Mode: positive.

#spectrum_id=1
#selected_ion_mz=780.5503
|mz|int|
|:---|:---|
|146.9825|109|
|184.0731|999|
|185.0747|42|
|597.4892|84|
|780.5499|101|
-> Ion formula probably C42H80NNaO8P+. Likely class: Glycerophospholipids. Elutes at 6.6 min.
Peaks: 146.9825: C2H5NaO4P+; 597.4892: C39H65O4+; 780.5499: C42H80NNaO8P+ precursor

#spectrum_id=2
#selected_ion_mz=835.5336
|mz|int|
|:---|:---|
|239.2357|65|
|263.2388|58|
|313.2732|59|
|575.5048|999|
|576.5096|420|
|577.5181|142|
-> Tentatively the lipid PI 34:2 (C43H79O13P, [M+H]+). Elutes at 6.9 min.
Peaks: 313.2732: C19H37O3+; 575.5048: C37H67O4+; 577.5181: C37H69O4+

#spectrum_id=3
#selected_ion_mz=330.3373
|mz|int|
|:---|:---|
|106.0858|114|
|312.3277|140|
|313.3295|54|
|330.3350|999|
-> The ion is C20H44NO2+. Elutes at 7.2 min.

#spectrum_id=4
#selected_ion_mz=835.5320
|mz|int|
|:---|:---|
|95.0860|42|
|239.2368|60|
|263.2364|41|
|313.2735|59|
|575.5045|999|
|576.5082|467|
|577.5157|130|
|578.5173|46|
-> Tentatively the lipid PI 34:2 (C43H79O13P, [M+H]+). Elutes at 7.4 min.
Peaks: 95.0860: C7H11+; 239.2368: C16H31O+; 263.2364: C18H31O+; 313.2735: C19H37O3+; 575.5045: C37H67O4+

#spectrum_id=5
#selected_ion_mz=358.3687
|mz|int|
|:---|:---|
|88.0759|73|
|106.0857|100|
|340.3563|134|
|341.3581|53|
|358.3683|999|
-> The ion is C22H48NO2+. Elutes at 7.8 min.

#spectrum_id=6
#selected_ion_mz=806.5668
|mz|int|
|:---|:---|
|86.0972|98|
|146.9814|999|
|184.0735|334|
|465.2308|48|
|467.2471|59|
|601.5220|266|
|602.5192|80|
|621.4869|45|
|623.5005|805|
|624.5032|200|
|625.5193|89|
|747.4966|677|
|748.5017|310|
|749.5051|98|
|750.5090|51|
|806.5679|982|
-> Ion formula probably C44H82NNaO8P+. Likely class: Glycerophospholipids. Elutes at 7.9 min.
Peaks: 86.0972: C5H12N+; 146.9814: C2H5NaO4P+; 601.5220: C42H67NO+•; 747.4966: C41H73NaO8P+ (loss of C3H9N); 806.5679: C44H82NNaO8P+ precursor

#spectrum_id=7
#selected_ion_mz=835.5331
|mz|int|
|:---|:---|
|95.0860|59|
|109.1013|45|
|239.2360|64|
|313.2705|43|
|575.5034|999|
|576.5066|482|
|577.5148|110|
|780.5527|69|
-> Tentatively the lipid PI 34:2 (C43H79O13P, [M+H]+). Elutes at 7.9 min.
Peaks: 95.0860: C7H11+; 109.1013: C8H13+; 575.5034: C37H67O4+

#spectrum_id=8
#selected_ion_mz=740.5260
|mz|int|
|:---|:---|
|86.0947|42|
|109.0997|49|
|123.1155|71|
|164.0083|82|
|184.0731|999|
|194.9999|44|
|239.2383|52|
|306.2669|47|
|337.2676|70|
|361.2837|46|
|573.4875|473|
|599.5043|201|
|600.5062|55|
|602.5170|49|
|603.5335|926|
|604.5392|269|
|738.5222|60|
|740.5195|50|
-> Ion formula probably C41H75NO8P+. Likely class: Glycerophospholipids. Elutes at 8.3 min.
Peaks: 573.4875: C37H65O4+; 599.5043: C39H67O4+; 603.5335: C39H71O4+; 740.5195: C41H75NO8P+ precursor

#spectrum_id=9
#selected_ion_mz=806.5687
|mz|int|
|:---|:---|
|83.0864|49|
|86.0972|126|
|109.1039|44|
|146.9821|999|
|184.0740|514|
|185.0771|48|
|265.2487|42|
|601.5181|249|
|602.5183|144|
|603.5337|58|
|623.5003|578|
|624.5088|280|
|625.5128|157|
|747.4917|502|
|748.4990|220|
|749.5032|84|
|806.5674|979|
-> Ion formula probably C44H82NNaO8P+. Likely class: Glycerophospholipids. Elutes at 8.4 min.
Peaks: 83.0864: C6H11+; 86.0972: C5H12N+; 146.9821: C2H5NaO4P+; 624.5088: C35H72NNaO4P+; 747.4917: C41H73NaO8P+ (loss of C3H9N); 748.4990: C41H74NaO8P+•

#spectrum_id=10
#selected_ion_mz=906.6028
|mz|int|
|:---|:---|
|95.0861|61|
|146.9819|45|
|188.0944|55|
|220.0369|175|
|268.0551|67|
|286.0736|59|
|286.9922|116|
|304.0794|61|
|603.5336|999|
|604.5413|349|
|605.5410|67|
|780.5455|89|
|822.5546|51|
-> Tentatively CCCCCC=CCC=CCCCCCCCC(=O)OC(COC(=O)CCCCCCCCCCCCCCCCC)COP(=O)(O)OCCNCC1(O)OCC(O)C(O)C1O or a related isomer (C47H88NO13P, [M+H]+). Likely class: Glycerophospholipids. Elutes at 8.4 min.
Ranked candidates for C47H88NO13P [M+H]+: CCCCCC=CCC=CCCCCCCCC(=O)OC(COC(=O)CCCCCCCCCCCCCCCCC)COP(=O)(O)OCCNCC1(O)OCC(O)C(O)C1O 29%; something else 71%
Peaks: 95.0861: C7H11+; 220.0369: C7H11NO5P+; 304.0794: C8H19NO9P+; 603.5336: C39H71O4+; 604.5413: C35H75NO4P+

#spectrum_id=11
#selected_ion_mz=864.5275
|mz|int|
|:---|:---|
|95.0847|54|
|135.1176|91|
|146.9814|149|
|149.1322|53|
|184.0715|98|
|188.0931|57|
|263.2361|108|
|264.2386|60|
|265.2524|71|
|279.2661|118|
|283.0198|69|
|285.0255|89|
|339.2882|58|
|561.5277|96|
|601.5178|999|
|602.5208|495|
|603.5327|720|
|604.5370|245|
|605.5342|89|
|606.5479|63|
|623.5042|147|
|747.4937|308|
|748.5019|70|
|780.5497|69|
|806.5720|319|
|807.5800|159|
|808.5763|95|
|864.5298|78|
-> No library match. No confident formula. Elutes at 8.5 min.

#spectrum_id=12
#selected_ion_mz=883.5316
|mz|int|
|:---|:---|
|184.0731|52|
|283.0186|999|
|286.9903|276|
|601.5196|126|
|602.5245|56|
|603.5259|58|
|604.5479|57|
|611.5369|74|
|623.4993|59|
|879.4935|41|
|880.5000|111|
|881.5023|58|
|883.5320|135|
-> Likely formula C45H81O13P ([M+Na]+, ion C45H81NaO13P+). Likely class: Glycerophospholipids. Elutes at 8.6 min.
Peaks: 283.0186: C6H13NaO9P+; 601.5196: C39H69O4+; 611.5369: C39H72NaO3+; 883.5320: C45H81NaO13P+ precursor

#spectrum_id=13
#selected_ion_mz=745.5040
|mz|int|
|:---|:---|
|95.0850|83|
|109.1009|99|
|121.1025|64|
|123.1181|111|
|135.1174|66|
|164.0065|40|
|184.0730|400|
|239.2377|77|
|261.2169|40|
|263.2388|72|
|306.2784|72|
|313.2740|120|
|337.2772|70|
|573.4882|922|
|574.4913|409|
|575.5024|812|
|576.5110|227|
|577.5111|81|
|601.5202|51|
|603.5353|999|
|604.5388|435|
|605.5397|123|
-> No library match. No confident formula. Elutes at 8.7 min.

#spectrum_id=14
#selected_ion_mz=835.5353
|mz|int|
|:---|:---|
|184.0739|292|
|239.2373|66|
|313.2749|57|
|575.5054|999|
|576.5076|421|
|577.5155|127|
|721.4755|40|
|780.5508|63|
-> Tentatively the lipid PI 34:2 (C43H79O13P, [M+H]+). Elutes at 9.0 min.
Peaks: 239.2373: C16H31O+; 313.2749: C19H37O3+; 575.5054: C37H67O4+

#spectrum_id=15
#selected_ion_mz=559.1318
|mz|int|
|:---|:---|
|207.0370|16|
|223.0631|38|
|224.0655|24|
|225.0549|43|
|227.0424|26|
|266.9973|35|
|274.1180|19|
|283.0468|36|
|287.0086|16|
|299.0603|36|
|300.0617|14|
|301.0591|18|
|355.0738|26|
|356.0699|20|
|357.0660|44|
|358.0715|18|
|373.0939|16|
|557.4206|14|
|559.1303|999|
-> Likely siloxane background ion. A better scan would help confirm this. Elutes at 9.0 min.

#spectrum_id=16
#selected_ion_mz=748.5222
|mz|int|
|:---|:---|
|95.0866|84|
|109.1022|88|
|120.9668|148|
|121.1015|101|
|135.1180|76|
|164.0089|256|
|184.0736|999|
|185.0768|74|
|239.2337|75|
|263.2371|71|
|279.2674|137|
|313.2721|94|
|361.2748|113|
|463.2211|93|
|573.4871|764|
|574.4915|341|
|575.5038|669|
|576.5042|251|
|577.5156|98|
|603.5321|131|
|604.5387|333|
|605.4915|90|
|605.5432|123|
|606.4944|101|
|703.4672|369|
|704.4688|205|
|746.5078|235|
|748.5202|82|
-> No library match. No confident formula. Elutes at 9.0 min.

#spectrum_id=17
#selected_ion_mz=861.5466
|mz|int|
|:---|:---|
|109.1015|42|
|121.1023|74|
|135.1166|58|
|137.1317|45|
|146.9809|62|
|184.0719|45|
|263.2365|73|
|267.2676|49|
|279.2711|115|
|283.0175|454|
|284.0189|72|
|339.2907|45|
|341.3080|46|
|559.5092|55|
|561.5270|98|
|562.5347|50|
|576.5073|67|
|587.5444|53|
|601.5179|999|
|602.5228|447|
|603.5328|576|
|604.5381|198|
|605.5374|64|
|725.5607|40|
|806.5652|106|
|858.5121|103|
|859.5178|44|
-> Likely formula C45H81O13P ([M+H]+, ion C45H82O13P+). Elutes at 9.1 min.
Peaks: 109.1015: C8H13+; 135.1166: C10H15+; 137.1317: C10H17+; 263.2365: C18H31O+; 267.2676: C18H35O+; 339.2907: C21H39O3+; 559.5092: C37H67O3+; 601.5179: C39H69O4+; 603.5328: C39H71O4+

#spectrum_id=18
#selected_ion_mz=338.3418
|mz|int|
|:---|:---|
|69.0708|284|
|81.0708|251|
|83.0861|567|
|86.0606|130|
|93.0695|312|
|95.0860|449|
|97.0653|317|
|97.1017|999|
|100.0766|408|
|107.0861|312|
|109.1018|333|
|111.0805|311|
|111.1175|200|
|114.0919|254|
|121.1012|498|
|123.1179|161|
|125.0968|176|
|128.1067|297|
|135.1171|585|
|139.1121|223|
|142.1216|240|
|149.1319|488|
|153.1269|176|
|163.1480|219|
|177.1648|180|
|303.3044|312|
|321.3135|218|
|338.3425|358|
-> Likely formula C22H43NO ([M+H]+, ion C22H44NO+). Likely class: Fatty Acyls. Elutes at 9.8 min.
Peaks: 69.0708: C5H9+; 81.0708: C6H9+; 83.0861: C6H11+; 86.0606: C4H8NO+; 93.0695: C7H9+; 95.0860: C7H11+; 97.0653: C6H9O+; 97.1017: C7H13+; 100.0766: C5H10NO+; 107.0861: C8H11+; 109.1018: C8H13+; 111.0805: C7H11O+; 111.1175: C8H15+; 114.0919: C6H12NO+; 121.1012: C9H13+; 125.0968: C8H13O+; 128.1067: C7H14NO+; 135.1171: C10H15+; 139.1121: C9H15O+; 149.1319: C11H17+; 153.1269: C10H17O+; 163.1480: C12H19+; 177.1648: C13H21+; 303.3044: C22H39+ (loss of H2O + NH3); 338.3425: C22H44NO+ precursor

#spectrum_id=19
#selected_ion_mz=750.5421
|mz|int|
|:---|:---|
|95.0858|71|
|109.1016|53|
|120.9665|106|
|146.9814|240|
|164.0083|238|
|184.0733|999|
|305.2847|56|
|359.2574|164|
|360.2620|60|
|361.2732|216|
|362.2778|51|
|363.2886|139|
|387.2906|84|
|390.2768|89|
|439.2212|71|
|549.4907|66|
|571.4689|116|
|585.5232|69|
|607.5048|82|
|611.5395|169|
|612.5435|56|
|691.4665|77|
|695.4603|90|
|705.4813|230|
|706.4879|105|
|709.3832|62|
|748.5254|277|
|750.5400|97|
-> Ion formula probably C43H77NO7P+. A better scan would help confirm this. Elutes at 10.1 min.
Peaks: 95.0858: C7H11+; 109.1016: C8H13+; 305.2847: C21H37O+; 359.2574: C23H35O3+; 361.2732: C23H37O3+; 363.2886: C23H39O3+; 387.2906: C25H39O3+; 390.2768: C20H41NO4P+; 585.5232: C39H69O3+; 607.5048: C34H72O6P+; 611.5395: C41H71O3+; 750.5400: C43H77NO7P+ precursor

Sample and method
Instrument: maXis
Run details: a blank or control run
Sample: method: C18 RP-UPLC, Bruker maXis Impact QTOF; extract: ethanol; material: food
Study: ONR - Human Diet - QTOF
